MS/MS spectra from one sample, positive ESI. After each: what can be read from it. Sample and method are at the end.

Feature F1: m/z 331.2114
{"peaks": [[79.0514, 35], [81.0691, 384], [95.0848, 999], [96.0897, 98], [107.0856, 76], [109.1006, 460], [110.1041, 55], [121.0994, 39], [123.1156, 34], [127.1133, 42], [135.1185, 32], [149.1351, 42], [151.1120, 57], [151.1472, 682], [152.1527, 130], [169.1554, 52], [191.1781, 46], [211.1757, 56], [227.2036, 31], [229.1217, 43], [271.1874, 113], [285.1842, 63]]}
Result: Best ion formula, uncertain: C17H31O6+. Observed at 4.3 min.

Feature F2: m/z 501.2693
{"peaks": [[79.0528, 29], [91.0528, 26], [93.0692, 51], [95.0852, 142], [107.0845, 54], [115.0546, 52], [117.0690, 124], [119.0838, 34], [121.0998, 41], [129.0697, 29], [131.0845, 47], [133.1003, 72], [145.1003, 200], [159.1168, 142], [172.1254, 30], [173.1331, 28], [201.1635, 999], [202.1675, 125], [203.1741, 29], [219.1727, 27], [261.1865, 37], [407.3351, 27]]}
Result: Main product ions: 201.1635 C15H21+, 145.1003 C11H13+, 95.0852 C7H11+. Best ion formula, uncertain: C25H41O10+. Observed at 4.3 min.

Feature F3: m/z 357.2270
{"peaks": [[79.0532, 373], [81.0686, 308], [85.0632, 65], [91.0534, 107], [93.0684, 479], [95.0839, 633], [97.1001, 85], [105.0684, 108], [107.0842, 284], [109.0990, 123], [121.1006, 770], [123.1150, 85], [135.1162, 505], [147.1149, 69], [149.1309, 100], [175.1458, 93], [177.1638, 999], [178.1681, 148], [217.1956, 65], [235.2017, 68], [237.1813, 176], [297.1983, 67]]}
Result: Assigned ions: 135.1162 C10H15+, 121.1006 C9H13+, 95.0839 C7H11+. Ion C19H33O6+, likely [M+H]+ of C19H32O6; structure open. Observed at 4.4 min.

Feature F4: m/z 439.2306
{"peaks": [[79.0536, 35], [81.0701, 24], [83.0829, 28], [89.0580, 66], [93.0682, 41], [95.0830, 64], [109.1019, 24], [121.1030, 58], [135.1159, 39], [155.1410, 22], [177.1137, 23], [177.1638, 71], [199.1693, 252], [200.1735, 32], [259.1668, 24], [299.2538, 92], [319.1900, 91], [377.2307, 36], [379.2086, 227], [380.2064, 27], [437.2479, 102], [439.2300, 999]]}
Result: Composition C21H36NaO8+; not identified further. A better scan would help confirm this. Observed at 4.4 min.

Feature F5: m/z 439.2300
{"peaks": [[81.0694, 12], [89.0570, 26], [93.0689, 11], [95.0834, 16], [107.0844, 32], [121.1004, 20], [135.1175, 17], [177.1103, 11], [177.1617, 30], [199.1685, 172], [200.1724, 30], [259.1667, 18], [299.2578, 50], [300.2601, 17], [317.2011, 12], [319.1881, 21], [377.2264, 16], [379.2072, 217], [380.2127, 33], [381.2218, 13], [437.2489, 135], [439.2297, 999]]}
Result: Ion C21H36NaO8+, likely [M+Na]+ of C21H36O8; structure open. Likely class: Carboxylic acids and derivatives. Observed at 4.4 min.
Structure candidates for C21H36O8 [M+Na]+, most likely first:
- [(2S,3S,4R)-2,3,4-triacetyloxytridecyl] acetate, CCCCCCCCCC(OC(C)=O)C(OC(C)=O)C(COC(C)=O)OC(C)=O: 0.16
- [7-acetyloxy-4,4-bis(3-acetyloxypropyl)heptyl] acetate, CC(=O)OCCCC(CCCOC(C)=O)(CCCOC(C)=O)CCCOC(C)=O: 0.09
- none of these: 0.75

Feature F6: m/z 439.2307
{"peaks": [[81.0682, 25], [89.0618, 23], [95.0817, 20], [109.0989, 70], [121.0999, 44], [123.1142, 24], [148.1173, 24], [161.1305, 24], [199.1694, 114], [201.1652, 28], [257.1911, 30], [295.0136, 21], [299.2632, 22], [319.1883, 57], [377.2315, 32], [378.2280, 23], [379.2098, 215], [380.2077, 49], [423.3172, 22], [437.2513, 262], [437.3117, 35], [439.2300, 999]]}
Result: Best ion formula, uncertain: C21H36NaO8+. A better scan would help confirm this. Observed at 4.4 min.

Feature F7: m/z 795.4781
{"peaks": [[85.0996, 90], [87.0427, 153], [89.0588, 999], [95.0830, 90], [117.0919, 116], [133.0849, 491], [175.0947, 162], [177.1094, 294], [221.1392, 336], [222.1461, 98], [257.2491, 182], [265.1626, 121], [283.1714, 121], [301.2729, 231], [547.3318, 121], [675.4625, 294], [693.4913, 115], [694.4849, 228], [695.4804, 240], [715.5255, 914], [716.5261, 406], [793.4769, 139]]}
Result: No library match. No confident formula. Low-mass fragments fit 89.0588 C4H9O2+, 87.0427 C4H7O2+. Observed at 4.5 min.

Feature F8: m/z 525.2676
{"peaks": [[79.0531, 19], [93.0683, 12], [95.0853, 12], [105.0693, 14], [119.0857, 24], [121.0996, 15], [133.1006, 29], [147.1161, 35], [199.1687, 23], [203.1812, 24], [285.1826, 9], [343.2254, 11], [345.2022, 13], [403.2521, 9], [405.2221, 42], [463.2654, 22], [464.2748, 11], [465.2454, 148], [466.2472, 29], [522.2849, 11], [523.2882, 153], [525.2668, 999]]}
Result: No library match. No confident formula. Neutral losses: C2H4O2 to 465.2454. Low-mass fragments fit 147.1161 C11H15+, 133.1006 C10H13+, 121.0996 C9H13+, 105.0693 C8H9+, 95.0853 C7H11+, 79.0531 C6H7+. Observed at 4.5 min.

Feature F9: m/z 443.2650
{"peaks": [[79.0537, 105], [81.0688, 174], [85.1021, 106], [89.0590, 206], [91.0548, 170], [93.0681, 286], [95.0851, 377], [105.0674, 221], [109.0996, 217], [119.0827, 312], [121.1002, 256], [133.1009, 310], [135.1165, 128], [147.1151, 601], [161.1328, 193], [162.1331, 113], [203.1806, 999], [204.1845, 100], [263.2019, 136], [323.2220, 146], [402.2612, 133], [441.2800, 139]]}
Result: Composition C23H39O8+; not identified further. A better scan would help confirm this. Observed at 4.5 min.

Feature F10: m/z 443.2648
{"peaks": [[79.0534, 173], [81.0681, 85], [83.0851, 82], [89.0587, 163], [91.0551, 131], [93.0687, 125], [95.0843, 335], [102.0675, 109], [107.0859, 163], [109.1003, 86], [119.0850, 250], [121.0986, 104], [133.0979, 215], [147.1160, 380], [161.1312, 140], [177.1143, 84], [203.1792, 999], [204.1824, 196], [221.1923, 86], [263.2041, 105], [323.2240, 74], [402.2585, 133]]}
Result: Main product ions: 203.1792 C15H23+, 147.1160 C11H15+, 95.0843 C7H11+. Best ion formula, uncertain: C23H39O8+. Observed at 4.5 min.
Structure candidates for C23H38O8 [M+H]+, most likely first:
- Cochliobolin E, CC(=O)OCC1C2C(COC3OC(CO)C(O)C(O)C3O)=C(C)C1(C)CCC2C(C)C: 0.11
- none of these: 0.89

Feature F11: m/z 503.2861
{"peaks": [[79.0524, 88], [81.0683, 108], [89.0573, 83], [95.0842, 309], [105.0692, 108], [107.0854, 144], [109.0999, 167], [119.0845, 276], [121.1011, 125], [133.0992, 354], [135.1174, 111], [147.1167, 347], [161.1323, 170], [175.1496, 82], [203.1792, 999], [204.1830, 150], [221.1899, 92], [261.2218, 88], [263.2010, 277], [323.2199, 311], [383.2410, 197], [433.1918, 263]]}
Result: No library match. No confident formula. Neutral losses: C6H12O6 to 323.2199. Low-mass fragments fit 161.1323 C12H17+, 147.1167 C11H15+, 121.1011 C9H13+, 119.0845 C9H11+, 109.0999 C8H13+, 107.0854 C8H11+, 105.0692 C8H9+, 95.0842 C7H11+. Observed at 4.5 min.

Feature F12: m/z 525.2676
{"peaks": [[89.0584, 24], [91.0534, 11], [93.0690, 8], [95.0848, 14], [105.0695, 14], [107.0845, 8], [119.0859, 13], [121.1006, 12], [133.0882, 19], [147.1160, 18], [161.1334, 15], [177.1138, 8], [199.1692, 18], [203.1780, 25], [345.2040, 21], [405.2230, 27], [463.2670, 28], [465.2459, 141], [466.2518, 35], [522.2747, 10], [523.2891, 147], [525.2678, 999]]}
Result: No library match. No confident formula. Neutral losses: C2H4O2 to 465.2459, C6H12O6 to 345.2040. Low-mass fragments fit 147.1160 C11H15+, 121.1006 C9H13+, 107.0845 C8H11+, 105.0695 C8H9+, 95.0848 C7H11+, 93.0690 C7H9+, 91.0534 C7H7+, 89.0584 C4H9O2+. Observed at 4.5 min.

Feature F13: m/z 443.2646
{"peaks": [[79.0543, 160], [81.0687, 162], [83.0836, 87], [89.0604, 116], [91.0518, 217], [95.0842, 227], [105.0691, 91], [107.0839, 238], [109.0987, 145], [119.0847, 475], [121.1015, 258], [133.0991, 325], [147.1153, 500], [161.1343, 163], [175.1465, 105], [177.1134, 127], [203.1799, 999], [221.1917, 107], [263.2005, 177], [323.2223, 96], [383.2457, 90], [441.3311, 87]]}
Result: Composition C23H39O8+; not identified further. A better scan would help confirm this. Observed at 4.5 min.

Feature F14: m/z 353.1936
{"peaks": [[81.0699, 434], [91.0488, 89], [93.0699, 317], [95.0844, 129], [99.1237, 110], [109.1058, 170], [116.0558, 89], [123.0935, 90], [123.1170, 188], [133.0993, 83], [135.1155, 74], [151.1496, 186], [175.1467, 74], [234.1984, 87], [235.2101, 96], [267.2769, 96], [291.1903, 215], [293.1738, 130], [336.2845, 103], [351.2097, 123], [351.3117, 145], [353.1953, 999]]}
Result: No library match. No confident formula. Low-mass fragments fit 135.1155 C10H15+, 95.0844 C7H11+, 93.0699 C7H9+, 81.0699 C6H9+. Observed at 4.5 min.

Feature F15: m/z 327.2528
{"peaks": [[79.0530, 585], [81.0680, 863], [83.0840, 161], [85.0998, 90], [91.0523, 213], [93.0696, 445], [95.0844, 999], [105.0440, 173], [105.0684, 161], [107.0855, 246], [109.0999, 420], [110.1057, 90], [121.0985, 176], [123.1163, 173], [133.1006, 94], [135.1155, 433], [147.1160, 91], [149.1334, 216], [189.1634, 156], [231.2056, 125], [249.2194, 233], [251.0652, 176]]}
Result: Ion C19H35O4+, likely [M+H]+ of C19H34O4; structure open. Likely class: Fatty Acyls. Observed at 4.6 min.
Structure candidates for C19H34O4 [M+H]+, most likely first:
- Avocadyne Acetate, C#CCCCCCCCCCCCC(O)CC(O)COC(C)=O: 0.30
- 1,2-dihydroxyheptadec-16-yn-4-yl acetate, C#CCCCCCCCCCCCC(CC(O)CO)OC(C)=O: 0.05
- none of these: 0.65

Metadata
Source: Homo sapiens
MS platform: maXis
Preparation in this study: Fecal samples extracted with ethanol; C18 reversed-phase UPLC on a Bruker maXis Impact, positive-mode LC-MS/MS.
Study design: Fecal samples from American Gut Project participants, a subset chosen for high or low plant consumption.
Material: feces
Method: C18 RP-UPLC, Bruker maXis Impact, positive mode
Extract: ethanol
Study: AGP high/low plant consumption subset
